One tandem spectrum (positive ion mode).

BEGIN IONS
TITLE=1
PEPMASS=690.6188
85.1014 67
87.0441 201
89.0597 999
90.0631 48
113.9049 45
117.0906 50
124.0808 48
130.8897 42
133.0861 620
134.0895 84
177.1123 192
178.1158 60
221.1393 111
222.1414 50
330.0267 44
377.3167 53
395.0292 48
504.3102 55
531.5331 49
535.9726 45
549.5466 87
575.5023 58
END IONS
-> Fragments with one fitting formula: 89.0597 C4H9O2+, 87.0441 C4H7O2+, 85.1014 C6H13+. Often a marker: 89.0597 (polyethylene glycol unit); isomers are possible. The spectrum may be mixed. Retention time: 456 s. Collision energy 35.

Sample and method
Source: Homo sapiens
Acquired on: Obitrap ID-X Tribrid
This injection: clinical group: deceased body donor; decomposition stage: Skeletonised; time: 219 days post-mortem; method: reversed-phase C18, positive ESI, lipidomics; material: tibial bone
Project: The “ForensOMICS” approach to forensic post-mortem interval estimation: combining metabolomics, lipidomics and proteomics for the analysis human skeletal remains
